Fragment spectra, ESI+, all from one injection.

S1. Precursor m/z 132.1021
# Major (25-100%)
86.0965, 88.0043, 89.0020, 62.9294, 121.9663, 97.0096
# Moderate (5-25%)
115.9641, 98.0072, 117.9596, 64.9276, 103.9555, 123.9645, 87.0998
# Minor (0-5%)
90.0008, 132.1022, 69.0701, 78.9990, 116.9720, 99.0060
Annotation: Tentatively Leucine, CC(C)CC(N)C(=O)O or a related isomer (C6H13NO2, [M+H]+). Some main peaks are unassigned, so the spectrum may be mixed. Retention time: 378 s.

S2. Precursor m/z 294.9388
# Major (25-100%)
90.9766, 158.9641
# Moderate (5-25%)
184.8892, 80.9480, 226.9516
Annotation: Likely inorganic or metal-containing ion. Estimated probability 0.80. Retention time: 401 s.

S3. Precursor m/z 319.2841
# Major (25-100%)
89.0598, 151.0966 [C6H15O4+ (loss of C12H24)], 184.8892
# Moderate (5-25%)
90.9766, 133.0863, 80.9481, 64.9778, 252.8763
# Minor (0-5%)
91.8918, 193.2320, 107.0703, 106.9507, 155.0451, 67.9565, 71.9351, 54.0316
Annotation: Likely Triethylene Glycol Monododecyl Ether, CCCCCCCCCCCCOCCOCCOCCO or a close isomer (C18H38O4, [M+H]+). Likely class: Organooxygen compounds. Estimated probability 0.78. Retention time: 361 s.
Possible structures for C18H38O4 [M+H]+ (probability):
Triethylene Glycol Monododecyl Ether, CCCCCCCCCCCCOCCOCCOCCO (0.78)
other (0.22)

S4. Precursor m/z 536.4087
# Major (25-100%)
104.1070 [C5H14NO+]
# Moderate (5-25%)
184.0737 [C5H15NO4P+], 86.0965 [C5H12N+], 124.9998 [C2H6O4P+]
# Minor (0-5%)
105.1105, 536.4078 [precursor], 91.8921, 60.0812
Annotation: Likely the lipid LPC O-20:1 (C28H58NO6P, [M+H]+). Estimated probability 0.86. Retention time: 366 s.

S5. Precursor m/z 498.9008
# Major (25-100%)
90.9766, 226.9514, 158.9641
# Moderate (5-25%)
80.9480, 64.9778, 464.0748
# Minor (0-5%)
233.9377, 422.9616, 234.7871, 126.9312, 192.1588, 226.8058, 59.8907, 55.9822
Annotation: Reads as salt cluster ion (C7H3O10F6Na6+). Estimated probability 0.96. Retention time: 363 s.

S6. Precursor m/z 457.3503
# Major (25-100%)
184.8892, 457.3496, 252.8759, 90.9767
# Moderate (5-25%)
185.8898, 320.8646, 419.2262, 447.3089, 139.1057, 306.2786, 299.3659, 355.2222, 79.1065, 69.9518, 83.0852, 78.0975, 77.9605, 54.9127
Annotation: The ion is C24H50NaO6+. Another ion of the same compound would help confirm this. Some main peaks are unassigned, so the spectrum may be mixed. Retention time: 397 s.

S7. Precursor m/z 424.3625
# Major (25-100%)
89.0597, 239.1490 [C10H23O6+ (loss of C12H27N)], 133.0862, 90.9766
# Moderate (5-25%)
71.0858 [C5H11+], 184.8889, 149.0233, 80.9480, 242.8472, 195.1229 [C8H19O5+], 373.6923, 394.7693, 227.0122, 409.9702, 179.9240, 75.0357
# Minor (0-5%)
53.0304
Annotation: Likely Laureth-5, CCCCCCCCCCCCOCCOCCOCCOCCOCCO or a close isomer (C22H46O6, [M+NH4]+). Likely class: Organooxygen compounds. Estimated probability 0.74. Retention time: 405 s.
Possible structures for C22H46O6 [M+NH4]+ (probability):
Laureth-5, CCCCCCCCCCCCOCCOCCOCCOCCOCCO (0.46)
CCCCCCCCCCC(C)OCCOCCOCCOCCOCCO (0.17)
CCCCCCCCCC(CC)OCCOCCOCCOCCOCCO (0.09)
CCCCCCCC(CCCC)OCCOCCOCCOCCOCCO (0.04)
other (0.24)

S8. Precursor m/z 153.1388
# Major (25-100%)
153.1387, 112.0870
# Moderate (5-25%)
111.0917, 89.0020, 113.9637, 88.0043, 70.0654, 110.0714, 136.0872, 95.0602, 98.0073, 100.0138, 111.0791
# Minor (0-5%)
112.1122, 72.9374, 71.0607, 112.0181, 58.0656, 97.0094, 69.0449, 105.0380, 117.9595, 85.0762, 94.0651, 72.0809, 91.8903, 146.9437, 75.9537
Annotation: The ion is C9H17N2+. A better scan would help confirm this. Retention time: 411 s.

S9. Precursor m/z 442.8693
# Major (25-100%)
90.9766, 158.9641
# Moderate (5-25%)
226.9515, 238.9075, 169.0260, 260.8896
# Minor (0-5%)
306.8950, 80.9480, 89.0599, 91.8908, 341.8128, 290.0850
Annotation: Likely inorganic or metal-containing ion. Estimated probability 0.80. Retention time: 385 s.

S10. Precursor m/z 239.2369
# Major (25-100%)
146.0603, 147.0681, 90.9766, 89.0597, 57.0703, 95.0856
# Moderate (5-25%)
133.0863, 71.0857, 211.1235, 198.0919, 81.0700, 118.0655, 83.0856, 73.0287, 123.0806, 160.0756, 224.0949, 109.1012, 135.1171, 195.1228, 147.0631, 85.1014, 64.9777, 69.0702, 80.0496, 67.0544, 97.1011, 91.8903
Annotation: Best ion formula, uncertain: C16H31O+. Retention time: 395 s.

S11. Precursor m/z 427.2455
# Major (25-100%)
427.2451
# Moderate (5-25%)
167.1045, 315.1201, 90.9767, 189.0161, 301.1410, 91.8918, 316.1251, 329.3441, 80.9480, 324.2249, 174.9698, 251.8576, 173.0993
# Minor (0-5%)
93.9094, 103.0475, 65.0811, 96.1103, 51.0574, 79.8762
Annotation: Best ion formula, uncertain: C24H36NaO5+. A better scan would help confirm this. Retention time: 391 s.

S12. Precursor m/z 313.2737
# Major (25-100%)
313.2735 [precursor], 57.0703 [C4H9+], 71.0858 [C5H11+], 95.0855 [C7H11+]
# Moderate (5-25%)
90.9767, 83.0856 [C6H11+], 109.1013 [C8H13+], 81.0700 [C6H9+], 85.1012 [C6H13+], 69.0702 [C5H9+], 57.0340 [C3H5O+], 91.8922, 184.8893, 97.1013 [C7H13+], 200.8638, 67.0546 [C5H7+], 257.2471 [C16H33O2+ (loss of C3H4O)], 181.0842, 305.3693, 89.0599, 91.8897, 175.1133, 139.1207, 55.0548 [C4H7+], 69.0954, 92.0295
# Minor (0-5%)
135.8981, 126.0588
Annotation: Likely the lipid MG 16:0 (C19H38O4, [M+H-H2O]+). Estimated probability 0.81. Retention time: 389 s.

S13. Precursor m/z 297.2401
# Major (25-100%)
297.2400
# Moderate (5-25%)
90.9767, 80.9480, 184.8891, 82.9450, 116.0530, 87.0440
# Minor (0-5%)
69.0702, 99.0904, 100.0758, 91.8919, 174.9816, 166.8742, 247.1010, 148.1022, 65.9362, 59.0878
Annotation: Best ion formula, uncertain: C16H34NaO3+. Another ion of the same compound would help confirm this. Retention time: 362 s.

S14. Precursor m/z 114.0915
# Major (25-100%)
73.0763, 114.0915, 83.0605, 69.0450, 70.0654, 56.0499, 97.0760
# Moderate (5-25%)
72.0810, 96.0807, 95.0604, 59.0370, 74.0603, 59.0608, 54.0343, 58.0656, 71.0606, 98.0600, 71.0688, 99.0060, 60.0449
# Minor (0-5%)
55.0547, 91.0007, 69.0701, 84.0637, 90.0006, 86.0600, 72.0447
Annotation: Likely formula C6H11NO ([M+H]+, ion C6H12NO+). Retention time: 419 s.

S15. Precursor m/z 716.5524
# Major (25-100%)
89.0597 [C4H9O2+], 133.0860 [C6H13O3+]
# Moderate (5-25%)
177.1124 [C8H17O4+], 90.9766, 87.0441 [C4H7O2+], 561.3810, 90.0630, 460.2030, 552.2634, 326.6724, 580.2480, 454.2443, 441.3404
Annotation: Tentatively CCCCCCCCCCCCCCOCCOCCOCCOCCOCCOCCOCCOCCOCCOCCOCCO or a related isomer (C36H74O12, [M+NH4]+). Likely class: Organooxygen compounds. Estimated probability 0.60. Retention time: 387 s.
Possible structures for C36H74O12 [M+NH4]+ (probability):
CCCCCCCCCCCCCCOCCOCCOCCOCCOCCOCCOCCOCCOCCOCCOCCO (0.60)
other (0.40)

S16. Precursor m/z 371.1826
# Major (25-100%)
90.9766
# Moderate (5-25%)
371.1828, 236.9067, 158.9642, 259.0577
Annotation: The ion is C20H28NaO5+. Another ion of the same compound would help confirm this. Some main peaks are unassigned, so the spectrum may be mixed. Retention time: 365 s.

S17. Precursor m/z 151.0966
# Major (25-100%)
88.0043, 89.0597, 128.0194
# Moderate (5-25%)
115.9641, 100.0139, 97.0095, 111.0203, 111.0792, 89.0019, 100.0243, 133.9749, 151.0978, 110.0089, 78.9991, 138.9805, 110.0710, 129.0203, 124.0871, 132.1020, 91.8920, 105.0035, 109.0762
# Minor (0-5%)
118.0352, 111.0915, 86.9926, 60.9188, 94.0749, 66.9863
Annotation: Likely formula C6H14O4 ([M+H]+, ion C6H15O4+). Some main peaks are unassigned, so the spectrum may be mixed. Retention time: 398 s.

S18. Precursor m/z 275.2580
# Major (25-100%)
89.0597, 57.0703 [C4H9+], 107.0703 [C4H11O3+ (loss of C12H24)], 71.0858 [C5H11+], 85.1012 [C6H13+ (loss of C10H22O3)]
# Moderate (5-25%)
59.0496 [C3H7O+], 80.9480, 90.9767, 217.9569, 74.0474, 115.8895, 169.9440, 248.0913, 83.1073, 111.1458, 73.9017, 62.9979, 71.0130
Annotation: Likely 2-(2-dodecoxyethoxy)ethanol, CCCCCCCCCCCCOCCOCCO or a close isomer (C16H34O3, [M+H]+). Likely class: Organooxygen compounds. Estimated probability 0.74. Retention time: 367 s.
Possible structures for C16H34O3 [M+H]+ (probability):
2-(2-dodecoxyethoxy)ethanol, CCCCCCCCCCCCOCCOCCO (0.74)
other (0.26)

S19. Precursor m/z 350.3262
# Major (25-100%)
151.0966 [C6H15O4+ (loss of C13H29N)], 89.0597
# Moderate (5-25%)
90.9767, 184.8892, 310.3114, 333.2788, 133.0862, 81.0700 [C6H9+], 228.2324, 107.0703 [C4H11O3+], 303.1557, 91.8913
# Minor (0-5%)
135.0618, 111.0296, 80.0559, 71.0021, 85.9324, 60.9524, 57.0082
Annotation: Likely formula C19H40O4 ([M+NH4]+, ion C19H44NO4+). Likely class: Organooxygen compounds. A better scan would help confirm this. Estimated probability 0.84. Retention time: 417 s.
Possible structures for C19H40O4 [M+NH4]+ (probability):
2-[2-(2-tridecoxyethoxy)ethoxy]ethanol, CCCCCCCCCCCCCOCCOCCOCCO (0.42)
2-[2-(2-tridecan-2-yloxyethoxy)ethoxy]ethanol, CCCCCCCCCCCC(C)OCCOCCOCCO (0.05)
2-[2-[2-(11-methyldodecoxy)ethoxy]ethoxy]ethanol, CC(C)CCCCCCCCCCOCCOCCOCCO (0.03)
other (0.50)

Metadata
Organism: Homo sapiens
Instrument: Q Exactive
Study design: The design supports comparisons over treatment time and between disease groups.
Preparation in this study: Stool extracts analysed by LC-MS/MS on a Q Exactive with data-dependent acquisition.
Sample metadata: clinical group: inflammatory bowel disease; material: feces; time: week 2
Project: Untargeted Metabolomics Samples UCSD
